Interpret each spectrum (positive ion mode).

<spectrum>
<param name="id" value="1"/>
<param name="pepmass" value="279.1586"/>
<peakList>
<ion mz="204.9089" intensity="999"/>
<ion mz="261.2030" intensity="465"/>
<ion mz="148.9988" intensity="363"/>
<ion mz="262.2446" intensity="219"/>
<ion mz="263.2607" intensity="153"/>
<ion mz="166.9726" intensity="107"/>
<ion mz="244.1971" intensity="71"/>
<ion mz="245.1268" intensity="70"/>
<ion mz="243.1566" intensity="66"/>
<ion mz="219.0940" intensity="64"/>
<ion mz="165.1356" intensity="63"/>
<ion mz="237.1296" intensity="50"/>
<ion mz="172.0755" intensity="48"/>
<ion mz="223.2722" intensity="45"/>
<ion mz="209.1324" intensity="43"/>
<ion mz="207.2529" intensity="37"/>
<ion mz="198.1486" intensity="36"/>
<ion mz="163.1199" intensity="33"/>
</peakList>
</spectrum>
Tentative composition C16H23O4+. A better scan would help confirm this. Retention 2611 s.

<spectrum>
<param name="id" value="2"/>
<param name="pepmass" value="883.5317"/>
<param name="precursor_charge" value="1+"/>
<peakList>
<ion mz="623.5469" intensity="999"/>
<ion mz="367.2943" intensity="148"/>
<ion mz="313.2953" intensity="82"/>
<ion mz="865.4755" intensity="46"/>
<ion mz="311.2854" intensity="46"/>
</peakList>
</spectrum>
Ion formula C47H80O13P+; adduct and structure open. A better scan would help confirm this. Retention 2617 s.

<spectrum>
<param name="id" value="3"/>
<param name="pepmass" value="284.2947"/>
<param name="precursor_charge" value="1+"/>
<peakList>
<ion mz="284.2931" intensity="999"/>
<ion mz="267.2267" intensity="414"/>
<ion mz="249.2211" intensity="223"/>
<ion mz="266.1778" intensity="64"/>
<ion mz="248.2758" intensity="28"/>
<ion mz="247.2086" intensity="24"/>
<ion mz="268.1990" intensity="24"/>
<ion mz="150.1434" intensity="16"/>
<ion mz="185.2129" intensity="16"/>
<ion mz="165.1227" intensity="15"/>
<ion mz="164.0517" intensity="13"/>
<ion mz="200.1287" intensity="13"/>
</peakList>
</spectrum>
Tentative composition C18H38NO+. A better scan would help confirm this. Retention 2621 s.

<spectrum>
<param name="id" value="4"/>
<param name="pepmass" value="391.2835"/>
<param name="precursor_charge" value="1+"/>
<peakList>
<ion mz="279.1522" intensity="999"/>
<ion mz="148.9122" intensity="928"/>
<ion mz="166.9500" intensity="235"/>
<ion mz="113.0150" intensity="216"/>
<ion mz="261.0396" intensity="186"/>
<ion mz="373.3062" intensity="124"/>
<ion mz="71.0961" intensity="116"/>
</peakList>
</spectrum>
Tentative composition C24H39O4+. A better scan would help confirm this. Some main peaks are unassigned, so the spectrum may be mixed. Retention 2623 s.

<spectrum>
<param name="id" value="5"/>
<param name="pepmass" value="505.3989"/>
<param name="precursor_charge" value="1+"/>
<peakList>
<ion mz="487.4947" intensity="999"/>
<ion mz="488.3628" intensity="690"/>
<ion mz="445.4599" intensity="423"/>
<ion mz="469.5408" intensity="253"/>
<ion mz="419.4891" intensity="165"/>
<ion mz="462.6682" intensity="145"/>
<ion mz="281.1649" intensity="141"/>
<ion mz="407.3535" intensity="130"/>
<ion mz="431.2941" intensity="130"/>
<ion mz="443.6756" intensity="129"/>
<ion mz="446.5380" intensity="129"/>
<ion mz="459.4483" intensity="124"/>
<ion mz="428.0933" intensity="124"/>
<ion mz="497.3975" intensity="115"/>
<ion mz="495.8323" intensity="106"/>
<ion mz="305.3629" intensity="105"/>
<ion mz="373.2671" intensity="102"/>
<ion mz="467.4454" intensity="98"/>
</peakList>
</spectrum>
Tentative composition C30H53N2O4+. A better scan would help confirm this. Retention 2627 s.

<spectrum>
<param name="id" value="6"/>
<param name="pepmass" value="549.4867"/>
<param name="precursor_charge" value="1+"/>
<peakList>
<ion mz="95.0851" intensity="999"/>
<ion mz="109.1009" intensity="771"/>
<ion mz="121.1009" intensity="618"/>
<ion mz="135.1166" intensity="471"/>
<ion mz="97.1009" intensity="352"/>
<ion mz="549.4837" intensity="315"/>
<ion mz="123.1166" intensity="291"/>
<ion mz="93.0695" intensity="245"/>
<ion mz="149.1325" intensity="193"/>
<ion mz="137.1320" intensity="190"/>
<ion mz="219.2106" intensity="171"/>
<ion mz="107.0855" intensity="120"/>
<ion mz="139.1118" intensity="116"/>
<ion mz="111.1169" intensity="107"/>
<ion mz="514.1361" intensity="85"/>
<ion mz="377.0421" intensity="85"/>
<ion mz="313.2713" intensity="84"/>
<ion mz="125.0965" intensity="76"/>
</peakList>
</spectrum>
C35H65O4+; most likely C35H66O5 as [M+H-H2O]+. No structure assigned. Retention 2628 s.
Fragment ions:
  93.0695 C7H9+
  95.0851 C7H11+
  97.1009 C7H13+
  107.0855 C8H11+
  109.1009 C8H13+
  111.1169 C8H15+
  121.1009 C9H13+
  123.1166 C9H15+
  125.0965 C8H13O+
  135.1166 C10H15+
  137.1320 C10H17+
  139.1118 C9H15O+
  149.1325 C11H17+
  219.2106 C16H27+
  549.4837 C35H65O4+ precursor

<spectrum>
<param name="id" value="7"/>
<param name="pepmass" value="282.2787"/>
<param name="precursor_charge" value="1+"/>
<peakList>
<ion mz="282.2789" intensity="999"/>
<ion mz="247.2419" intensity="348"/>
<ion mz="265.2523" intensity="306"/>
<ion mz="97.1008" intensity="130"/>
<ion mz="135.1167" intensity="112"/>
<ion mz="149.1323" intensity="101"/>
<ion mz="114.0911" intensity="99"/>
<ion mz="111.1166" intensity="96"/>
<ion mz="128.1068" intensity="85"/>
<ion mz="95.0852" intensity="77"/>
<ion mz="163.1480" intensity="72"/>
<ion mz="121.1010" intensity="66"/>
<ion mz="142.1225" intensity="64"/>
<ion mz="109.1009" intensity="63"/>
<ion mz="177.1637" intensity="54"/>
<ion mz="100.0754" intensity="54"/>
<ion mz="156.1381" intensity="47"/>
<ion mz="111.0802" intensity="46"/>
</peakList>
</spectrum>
A weak lead: FA 18:1 amide, C18H35NO, [M+H]+. Retention 2631 s.
Fragment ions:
  95.0852 C7H11+ (loss of C11H25NO)
  97.1008 C7H13+ (loss of C11H23NO)
  100.0754 C5H10NO+ (loss of C13H26)
  109.1009 C8H13+ (loss of C10H23NO)
  111.0802 C7H11O+ (loss of C11H25N)
  111.1166 C8H15+ (loss of C10H21NO)
  114.0911 C6H12NO+ (loss of C12H24)
  121.1010 C9H13+ (loss of C9H23NO)
  128.1068 C7H14NO+ (loss of C11H22)
  135.1167 C10H15+ (loss of C8H21NO)
  142.1225 C8H16NO+ (loss of C10H20)
  149.1323 C11H17+ (loss of C7H19NO)
  156.1381 C9H18NO+ (loss of C9H18)
  247.2419 C18H31+ (loss of H2O + NH3)
  265.2523 C18H33O+ (loss of NH3)
  282.2789 C18H36NO+ precursor

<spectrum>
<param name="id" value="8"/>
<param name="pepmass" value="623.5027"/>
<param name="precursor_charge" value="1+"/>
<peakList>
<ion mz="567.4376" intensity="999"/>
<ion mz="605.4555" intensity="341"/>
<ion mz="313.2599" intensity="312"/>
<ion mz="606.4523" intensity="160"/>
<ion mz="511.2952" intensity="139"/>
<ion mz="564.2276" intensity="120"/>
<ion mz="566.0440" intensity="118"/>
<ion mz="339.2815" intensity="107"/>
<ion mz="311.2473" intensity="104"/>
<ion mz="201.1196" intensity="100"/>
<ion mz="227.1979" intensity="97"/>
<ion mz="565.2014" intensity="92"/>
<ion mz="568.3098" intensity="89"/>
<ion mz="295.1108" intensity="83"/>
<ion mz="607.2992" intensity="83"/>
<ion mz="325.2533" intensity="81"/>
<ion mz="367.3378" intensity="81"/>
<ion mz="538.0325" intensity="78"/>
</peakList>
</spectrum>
Tentative composition C41H67O4+. Retention 2636 s.

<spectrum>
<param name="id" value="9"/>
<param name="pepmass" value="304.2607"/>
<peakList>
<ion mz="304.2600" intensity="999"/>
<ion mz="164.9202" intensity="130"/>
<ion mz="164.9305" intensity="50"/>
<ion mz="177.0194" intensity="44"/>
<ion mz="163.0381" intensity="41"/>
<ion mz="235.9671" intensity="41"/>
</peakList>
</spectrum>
Ion formula C18H35NNaO+; adduct and structure open. This ion alone may not settle the call. Retention 2636 s.

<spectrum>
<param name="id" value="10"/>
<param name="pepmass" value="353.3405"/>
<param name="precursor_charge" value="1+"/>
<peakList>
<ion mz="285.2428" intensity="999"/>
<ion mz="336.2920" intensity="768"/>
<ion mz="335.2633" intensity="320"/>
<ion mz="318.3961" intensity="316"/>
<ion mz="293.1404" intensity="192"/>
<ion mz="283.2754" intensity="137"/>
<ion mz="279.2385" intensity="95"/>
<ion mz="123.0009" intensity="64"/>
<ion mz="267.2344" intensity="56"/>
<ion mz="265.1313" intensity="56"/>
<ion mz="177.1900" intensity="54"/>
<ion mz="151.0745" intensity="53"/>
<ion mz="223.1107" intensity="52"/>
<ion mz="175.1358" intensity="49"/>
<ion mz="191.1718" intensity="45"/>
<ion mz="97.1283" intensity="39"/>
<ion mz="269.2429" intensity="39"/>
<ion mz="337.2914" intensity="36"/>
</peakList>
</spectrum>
Tentative composition C23H45O2+. A better scan would help confirm this. Some main peaks are unassigned, so the spectrum may be mixed. Retention 2638 s.

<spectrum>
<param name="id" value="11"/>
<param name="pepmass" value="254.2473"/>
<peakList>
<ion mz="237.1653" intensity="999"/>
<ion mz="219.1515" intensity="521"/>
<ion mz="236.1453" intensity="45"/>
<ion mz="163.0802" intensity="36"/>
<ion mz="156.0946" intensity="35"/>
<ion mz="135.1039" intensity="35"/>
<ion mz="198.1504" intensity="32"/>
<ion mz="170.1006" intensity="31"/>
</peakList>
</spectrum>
Ion formula C16H32NO+; adduct and structure open. A better scan would help confirm this. Some main peaks are unassigned, so the spectrum may be mixed. Retention 2642 s.

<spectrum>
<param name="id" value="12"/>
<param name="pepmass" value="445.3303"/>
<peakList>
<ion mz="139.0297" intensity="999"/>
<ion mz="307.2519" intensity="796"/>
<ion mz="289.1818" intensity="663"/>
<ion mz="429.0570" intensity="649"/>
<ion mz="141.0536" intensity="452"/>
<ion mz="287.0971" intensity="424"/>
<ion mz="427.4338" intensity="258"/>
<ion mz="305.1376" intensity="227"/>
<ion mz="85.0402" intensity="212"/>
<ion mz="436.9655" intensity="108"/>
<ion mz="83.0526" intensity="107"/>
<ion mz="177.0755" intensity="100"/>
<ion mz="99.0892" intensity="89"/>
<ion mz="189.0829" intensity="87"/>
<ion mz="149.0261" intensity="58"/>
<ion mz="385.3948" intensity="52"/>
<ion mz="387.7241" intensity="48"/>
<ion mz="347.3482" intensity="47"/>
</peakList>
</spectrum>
Tentative composition C28H45O4+. A better scan would help confirm this. Some main peaks are unassigned, so the spectrum may be mixed. Retention 2643 s.

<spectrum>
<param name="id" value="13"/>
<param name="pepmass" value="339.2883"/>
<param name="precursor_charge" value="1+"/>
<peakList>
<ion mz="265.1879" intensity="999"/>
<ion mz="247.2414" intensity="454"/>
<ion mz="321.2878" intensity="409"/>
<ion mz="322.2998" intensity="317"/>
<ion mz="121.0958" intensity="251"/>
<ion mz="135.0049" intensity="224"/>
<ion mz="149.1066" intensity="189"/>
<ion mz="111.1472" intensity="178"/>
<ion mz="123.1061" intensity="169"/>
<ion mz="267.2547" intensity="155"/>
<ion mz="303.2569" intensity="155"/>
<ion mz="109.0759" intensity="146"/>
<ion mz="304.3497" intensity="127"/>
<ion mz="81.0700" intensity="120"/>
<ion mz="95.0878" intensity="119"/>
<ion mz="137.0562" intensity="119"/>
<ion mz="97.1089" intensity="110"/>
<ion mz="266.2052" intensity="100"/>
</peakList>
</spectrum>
Tentative composition C21H39O3+. Retention 2646 s.

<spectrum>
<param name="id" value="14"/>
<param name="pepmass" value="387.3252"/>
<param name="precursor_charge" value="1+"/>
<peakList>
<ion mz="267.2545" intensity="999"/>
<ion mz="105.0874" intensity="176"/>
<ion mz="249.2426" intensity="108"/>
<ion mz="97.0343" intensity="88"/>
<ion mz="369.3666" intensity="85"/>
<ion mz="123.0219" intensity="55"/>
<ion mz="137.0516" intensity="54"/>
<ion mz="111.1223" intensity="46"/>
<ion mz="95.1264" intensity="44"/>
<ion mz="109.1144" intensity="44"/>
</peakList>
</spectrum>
Ion formula C26H43O2+; adduct and structure open. A better scan would help confirm this. Some main peaks are unassigned, so the spectrum may be mixed. Retention 2652 s.

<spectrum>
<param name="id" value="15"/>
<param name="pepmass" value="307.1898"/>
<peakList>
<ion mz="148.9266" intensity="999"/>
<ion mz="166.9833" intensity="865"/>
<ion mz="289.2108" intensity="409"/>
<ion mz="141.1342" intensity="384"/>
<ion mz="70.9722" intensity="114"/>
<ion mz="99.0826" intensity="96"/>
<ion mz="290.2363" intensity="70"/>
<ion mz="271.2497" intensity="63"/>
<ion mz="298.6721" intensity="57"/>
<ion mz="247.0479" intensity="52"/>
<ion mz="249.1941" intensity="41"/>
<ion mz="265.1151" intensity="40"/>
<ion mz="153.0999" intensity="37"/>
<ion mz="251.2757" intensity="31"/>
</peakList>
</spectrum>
Ion formula C18H27O4+; adduct and structure open. A better scan would help confirm this. Some main peaks are unassigned, so the spectrum may be mixed. Retention 2681 s.

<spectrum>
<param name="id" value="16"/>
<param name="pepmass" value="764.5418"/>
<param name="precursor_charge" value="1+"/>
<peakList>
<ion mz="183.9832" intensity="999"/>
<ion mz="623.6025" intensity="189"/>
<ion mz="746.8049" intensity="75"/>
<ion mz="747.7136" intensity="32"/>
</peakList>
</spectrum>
Tentative composition C40H79NO10P+. Retention 2690 s.

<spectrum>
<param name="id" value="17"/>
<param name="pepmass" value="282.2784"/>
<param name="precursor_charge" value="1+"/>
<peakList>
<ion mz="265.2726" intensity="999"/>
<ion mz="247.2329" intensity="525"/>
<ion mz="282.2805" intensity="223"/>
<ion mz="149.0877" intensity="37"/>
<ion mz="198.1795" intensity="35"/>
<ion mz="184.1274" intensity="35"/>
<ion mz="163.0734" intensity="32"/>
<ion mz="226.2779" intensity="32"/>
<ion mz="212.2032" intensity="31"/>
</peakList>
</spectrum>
Tentative composition C18H36NO+. Some main peaks are unassigned, so the spectrum may be mixed. Retention 2700 s.

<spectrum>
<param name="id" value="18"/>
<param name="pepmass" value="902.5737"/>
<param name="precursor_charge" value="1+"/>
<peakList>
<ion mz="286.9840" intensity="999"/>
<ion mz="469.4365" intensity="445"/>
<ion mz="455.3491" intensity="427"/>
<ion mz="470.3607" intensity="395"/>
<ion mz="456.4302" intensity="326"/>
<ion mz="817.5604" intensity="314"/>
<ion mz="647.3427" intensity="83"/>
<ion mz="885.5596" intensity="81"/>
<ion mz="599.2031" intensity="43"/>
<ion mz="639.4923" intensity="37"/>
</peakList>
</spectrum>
Tentative composition C47H85NO13P+. This ion alone may not settle the call. Retention 2710 s.

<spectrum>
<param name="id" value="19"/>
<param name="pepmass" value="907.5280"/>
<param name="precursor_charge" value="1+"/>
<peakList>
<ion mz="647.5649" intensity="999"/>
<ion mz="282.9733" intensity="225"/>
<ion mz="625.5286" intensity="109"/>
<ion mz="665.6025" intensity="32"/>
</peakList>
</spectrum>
C47H81NaO13P+; most likely C47H81O13P as [M+Na]+. No structure assigned. Class: Glycerophospholipids. A better scan would help confirm this. Retention 2716 s.

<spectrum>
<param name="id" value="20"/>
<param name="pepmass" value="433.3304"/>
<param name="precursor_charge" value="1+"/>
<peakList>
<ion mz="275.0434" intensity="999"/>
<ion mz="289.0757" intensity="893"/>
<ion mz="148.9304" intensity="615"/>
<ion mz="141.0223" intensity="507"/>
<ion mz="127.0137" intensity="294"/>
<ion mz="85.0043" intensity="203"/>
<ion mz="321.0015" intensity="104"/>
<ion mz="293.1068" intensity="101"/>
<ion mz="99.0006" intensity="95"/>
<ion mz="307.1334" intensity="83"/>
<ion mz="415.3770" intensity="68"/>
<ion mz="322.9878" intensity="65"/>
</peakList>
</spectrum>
Tentative composition C27H45O4+. A better scan would help confirm this. Some main peaks are unassigned, so the spectrum may be mixed. Retention 2718 s.

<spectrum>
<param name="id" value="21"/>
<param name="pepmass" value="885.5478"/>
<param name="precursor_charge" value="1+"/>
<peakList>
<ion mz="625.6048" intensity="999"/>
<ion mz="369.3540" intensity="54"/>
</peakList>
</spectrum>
Tentative composition C47H82O13P+. A better scan would help confirm this. Some main peaks are unassigned, so the spectrum may be mixed. Retention 2719 s.

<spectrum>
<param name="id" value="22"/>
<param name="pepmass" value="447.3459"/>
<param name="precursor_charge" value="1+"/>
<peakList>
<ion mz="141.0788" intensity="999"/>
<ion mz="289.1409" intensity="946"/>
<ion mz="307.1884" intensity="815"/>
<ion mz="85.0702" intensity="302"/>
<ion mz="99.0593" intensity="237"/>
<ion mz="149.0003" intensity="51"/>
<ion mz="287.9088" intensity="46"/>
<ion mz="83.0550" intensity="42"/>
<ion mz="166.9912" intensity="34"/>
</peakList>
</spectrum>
C28H47O4+; most likely C28H46O4 as [M+H]+. No structure assigned. Some main peaks are unassigned, so the spectrum may be mixed. Retention 2726 s.

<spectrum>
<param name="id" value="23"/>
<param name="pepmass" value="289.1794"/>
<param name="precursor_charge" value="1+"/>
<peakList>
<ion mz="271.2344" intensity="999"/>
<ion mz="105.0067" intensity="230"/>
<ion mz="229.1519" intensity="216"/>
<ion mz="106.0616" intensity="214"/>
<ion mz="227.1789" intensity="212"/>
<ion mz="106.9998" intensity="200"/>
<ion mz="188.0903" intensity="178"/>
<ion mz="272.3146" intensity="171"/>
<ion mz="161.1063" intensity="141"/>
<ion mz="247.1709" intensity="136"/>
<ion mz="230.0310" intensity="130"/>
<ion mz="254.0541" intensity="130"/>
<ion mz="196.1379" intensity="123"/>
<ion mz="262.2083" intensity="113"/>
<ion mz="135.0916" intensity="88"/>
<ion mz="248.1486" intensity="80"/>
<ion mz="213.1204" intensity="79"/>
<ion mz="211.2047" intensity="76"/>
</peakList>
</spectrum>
Tentative composition C18H25O3+. Retention 2729 s.

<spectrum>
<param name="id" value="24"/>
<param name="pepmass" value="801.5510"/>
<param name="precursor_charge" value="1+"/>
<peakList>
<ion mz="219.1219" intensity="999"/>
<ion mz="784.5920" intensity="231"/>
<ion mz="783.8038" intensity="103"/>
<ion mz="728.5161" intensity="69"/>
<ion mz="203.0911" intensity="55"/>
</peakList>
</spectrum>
C48H73N4O6+; most likely C48H69N3O6 as [M+NH4]+. No structure assigned. Class: Benzene and substituted derivatives. This ion alone may not settle the call. Retention 2733 s.
Fragment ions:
  203.0911 C9H15O5+
  219.1219 C10H19O5+

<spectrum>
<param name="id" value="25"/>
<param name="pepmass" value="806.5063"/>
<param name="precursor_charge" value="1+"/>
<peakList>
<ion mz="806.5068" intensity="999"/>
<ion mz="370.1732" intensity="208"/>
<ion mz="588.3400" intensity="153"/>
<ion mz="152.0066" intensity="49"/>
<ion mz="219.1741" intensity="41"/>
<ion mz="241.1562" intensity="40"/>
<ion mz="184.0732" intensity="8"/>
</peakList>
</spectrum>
Tentatively CC(C)Cc1cc(Cn2c(=O)n(Cc3cc(CC(C)C)c(O)c(C(C)(C)C)c3)c(=O)n(Cc3cc(CC(C)C)c(O)c(C(C)(C)C)c3)c2=O)cc(C(C)(C)C)c1O or a related isomer (C48H69N3O6, [M+Na]+). Retention 2735 s.
Structure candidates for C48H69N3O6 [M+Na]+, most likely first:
  0.30 Irganox 3114, CC(C)(C)c1cc(Cn2c(=O)n(Cc3cc(C(C)(C)C)c(O)c(C(C)(C)C)c3)c(=O)n(Cc3cc(C(C)(C)C)c(O)c(C(C)(C)C)c3)c2=O)cc(C(C)(C)C)c1O
  0.03 CC(C)Cc1cc(Cn2c(=O)n(Cc3cc(CC(C)C)c(O)c(C(C)(C)C)c3)c(=O)n(Cc3cc(CC(C)C)c(O)c(C(C)(C)C)c3)c2=O)cc(C(C)(C)C)c1O
  0.67 not listed
Fragment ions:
  152.0066 C3H3N3NaO3+
  219.1741 C15H23O+
  241.1562 C15H22NaO+
  370.1732 C18H25N3NaO4+
  806.5068 C48H69N3NaO6+ precursor

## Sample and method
Organism: Homo sapiens
Acquired on: LTQ Orbitrap Velos
Method: lipidomics, positive mode
Time: 3 hours
Material: Calu-3 2B4 cells
Treatment: MERS-CoV expressing RFP infection
Title: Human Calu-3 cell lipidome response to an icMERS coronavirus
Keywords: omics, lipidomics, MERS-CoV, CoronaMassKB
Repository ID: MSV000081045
